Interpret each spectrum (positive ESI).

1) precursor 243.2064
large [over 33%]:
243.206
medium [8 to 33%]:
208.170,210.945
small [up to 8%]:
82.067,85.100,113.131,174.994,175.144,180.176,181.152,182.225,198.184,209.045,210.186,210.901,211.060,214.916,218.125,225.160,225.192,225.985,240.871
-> Mass differences fit H2O + NH3 to 208.170, CH3NO to 198.184, C5H8 to 175.144. Formula: undetermined. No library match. RT = 13.5 min

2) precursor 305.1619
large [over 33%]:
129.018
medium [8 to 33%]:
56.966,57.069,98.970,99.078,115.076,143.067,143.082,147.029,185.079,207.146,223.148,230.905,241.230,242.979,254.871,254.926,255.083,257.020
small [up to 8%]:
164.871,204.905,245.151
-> Formula: undetermined. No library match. RT = 13.5 min

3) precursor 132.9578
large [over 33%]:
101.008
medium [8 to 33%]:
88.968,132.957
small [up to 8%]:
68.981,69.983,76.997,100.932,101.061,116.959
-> Likely inorganic or metal-containing ion. A better scan would help confirm this. RT = 13.5 min

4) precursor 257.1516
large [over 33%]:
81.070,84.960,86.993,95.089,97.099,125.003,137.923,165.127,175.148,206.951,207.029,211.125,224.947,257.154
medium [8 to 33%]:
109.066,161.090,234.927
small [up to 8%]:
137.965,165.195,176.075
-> Formula: undetermined. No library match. RT = 13.5 min

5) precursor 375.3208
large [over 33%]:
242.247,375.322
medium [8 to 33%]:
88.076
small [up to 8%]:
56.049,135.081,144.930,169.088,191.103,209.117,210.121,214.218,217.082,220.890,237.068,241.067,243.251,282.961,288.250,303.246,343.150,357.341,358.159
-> Tentative formulas, best first: C20H43N2O4+ (36% of fragment height). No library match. RT = 13.6 min

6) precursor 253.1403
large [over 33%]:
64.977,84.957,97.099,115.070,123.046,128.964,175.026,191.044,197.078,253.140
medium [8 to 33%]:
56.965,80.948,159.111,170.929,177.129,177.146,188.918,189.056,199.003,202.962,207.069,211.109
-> Mass differences fit C4H8 to 197.078. Best ion formula, uncertain: C12H22NaO4+. The call may need more than this one scan. Much of the strong signal is not assigned to this ion. RT = 13.6 min

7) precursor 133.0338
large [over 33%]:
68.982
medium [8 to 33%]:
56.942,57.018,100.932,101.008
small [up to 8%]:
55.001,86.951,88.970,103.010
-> Reads as magnesium adduct ion (MgC3H9O4+). RT = 13.6 min

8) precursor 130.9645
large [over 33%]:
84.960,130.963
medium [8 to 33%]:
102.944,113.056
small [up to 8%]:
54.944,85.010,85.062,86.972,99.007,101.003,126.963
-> Likely inorganic or metal-containing ion. A better scan would help confirm this. RT = 13.6 min

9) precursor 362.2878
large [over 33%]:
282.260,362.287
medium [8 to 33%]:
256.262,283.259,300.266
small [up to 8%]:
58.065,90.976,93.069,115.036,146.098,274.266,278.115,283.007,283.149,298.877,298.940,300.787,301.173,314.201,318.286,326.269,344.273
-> Formula: undetermined. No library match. RT = 13.7 min

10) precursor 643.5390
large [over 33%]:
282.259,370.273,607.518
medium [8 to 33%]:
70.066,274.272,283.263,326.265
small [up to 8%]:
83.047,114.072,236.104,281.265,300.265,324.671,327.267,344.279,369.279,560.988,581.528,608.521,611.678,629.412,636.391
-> Mass differences fit 2 H2O to 607.518. Formula: undetermined. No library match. RT = 13.7 min

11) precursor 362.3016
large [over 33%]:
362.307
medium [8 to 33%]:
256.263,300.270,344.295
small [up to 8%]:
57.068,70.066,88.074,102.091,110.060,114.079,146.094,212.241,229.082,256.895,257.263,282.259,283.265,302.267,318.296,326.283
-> Formula: undetermined. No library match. RT = 13.7 min

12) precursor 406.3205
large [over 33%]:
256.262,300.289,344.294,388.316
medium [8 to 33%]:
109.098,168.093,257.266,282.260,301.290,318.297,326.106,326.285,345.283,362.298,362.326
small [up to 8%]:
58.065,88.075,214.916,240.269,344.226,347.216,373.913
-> Formula: undetermined. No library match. RT = 13.8 min

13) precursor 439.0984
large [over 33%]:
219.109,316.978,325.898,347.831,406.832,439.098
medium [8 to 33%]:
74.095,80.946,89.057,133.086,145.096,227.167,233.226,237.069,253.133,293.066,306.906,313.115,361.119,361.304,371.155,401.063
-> Best ion formula, uncertain: C21H20NaO9+. A better scan would help confirm this. Much of the strong signal is not assigned to this ion. RT = 13.8 min

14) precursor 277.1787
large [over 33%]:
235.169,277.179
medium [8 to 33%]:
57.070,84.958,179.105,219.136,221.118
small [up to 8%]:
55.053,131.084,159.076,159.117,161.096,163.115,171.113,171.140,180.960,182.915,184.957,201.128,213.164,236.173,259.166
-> Mass differences fit C2H2O to 235.169. Peaks explained: 235.169 C15H23O2+, 219.136 C14H19O2+, 179.105 C11H15O2+, 57.070 C4H9+. Ion C17H25O3+, likely [M+H]+ of C17H24O3; structure open. RT = 13.9 min.
Structure candidates for C17H24O3 [M+H]+, most likely first: (2,6-ditert-butyl-4-formylphenyl) acetate, CC(=O)Oc1c(C(C)(C)C)cc(C=O)cc1C(C)(C)C: 34% | (2,4-ditert-butyl-6-formylphenyl) acetate, CC(=O)Oc1c(C=O)cc(C(C)(C)C)cc1C(C)(C)C: 5% | (3,6-ditert-butyl-2-formylphenyl) acetate, CC(=O)Oc1c(C(C)(C)C)ccc(C(C)(C)C)c1C=O: 3% | CC(=O)OC=C1C=C(C(C)(C)C)C(=O)C(C(C)(C)C)=C1: 3% | not listed: 55%

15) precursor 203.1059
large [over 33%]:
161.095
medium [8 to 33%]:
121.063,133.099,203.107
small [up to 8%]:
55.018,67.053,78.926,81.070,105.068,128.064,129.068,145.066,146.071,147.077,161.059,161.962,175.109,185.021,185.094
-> Mass differences fit C2H2O to 161.095. Best ion formula, uncertain: C13H15O2+. A better scan would help confirm this. RT = 13.9 min

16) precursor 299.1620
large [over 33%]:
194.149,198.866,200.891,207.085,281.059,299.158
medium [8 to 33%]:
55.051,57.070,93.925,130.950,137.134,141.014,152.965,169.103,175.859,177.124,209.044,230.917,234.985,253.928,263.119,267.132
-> Composition C17H24NaO3+; not identified further. This ion alone may not settle the call. Much of the strong signal is not assigned to this ion. RT = 13.9 min

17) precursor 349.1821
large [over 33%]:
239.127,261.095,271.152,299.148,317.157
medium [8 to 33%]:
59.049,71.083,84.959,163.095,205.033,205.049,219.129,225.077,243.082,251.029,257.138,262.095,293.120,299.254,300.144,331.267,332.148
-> Mass differences fit CH4O to 317.157, C4H8 to 293.120. Formula: undetermined. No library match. RT = 13.9 min

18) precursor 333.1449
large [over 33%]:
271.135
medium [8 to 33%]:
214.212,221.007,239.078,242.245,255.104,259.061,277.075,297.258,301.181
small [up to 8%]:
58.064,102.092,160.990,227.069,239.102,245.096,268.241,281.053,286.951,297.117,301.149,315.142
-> Best ion formula, uncertain: C17H26KO4+. This ion alone may not settle the call. Much of the strong signal is not assigned to this ion. RT = 13.9 min

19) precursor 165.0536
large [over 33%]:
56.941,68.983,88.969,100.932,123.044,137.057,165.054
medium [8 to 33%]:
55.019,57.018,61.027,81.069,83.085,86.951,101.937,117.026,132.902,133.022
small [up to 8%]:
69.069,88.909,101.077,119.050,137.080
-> Mass differences fit C2H2O to 123.044. Composition C9H9O3+; not identified further. This ion alone may not settle the call. Much of the strong signal is not assigned to this ion. RT = 13.9 min

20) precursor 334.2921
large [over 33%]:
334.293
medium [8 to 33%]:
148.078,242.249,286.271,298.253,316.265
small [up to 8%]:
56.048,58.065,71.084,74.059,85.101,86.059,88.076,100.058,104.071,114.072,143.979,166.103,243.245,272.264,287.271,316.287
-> Composition C18H40NO4+; not identified further. A better scan would help confirm this. RT = 13.9 min

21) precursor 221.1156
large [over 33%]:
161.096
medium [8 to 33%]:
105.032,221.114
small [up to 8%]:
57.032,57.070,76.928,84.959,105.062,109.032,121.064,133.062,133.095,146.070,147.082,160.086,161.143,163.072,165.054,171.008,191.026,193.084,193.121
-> Mass differences fit C2H4O2 to 161.096. Ion C13H17O3+, likely [M+H]+ of C13H16O3; structure open. A better scan would help confirm this. RT = 13.9 min

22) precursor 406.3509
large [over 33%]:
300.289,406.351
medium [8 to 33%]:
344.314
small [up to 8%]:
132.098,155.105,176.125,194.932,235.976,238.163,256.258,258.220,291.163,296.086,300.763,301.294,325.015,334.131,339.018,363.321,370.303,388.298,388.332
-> Best ion formula, uncertain: C22H48NO5+. A better scan would help confirm this. RT = 13.9 min

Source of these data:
Species: Mus musculus
Mass spectrometer: 6545 Q-TOF LC/MS
Extract: chloroform-methanol-water (1:3:1)
Treatment: sham (no EV treatment)
Health: ARDS model
Material: bronchoalveolar lavage fluid
Latitude and longitude as deposited: 40.00 N, 83.02 W
Study: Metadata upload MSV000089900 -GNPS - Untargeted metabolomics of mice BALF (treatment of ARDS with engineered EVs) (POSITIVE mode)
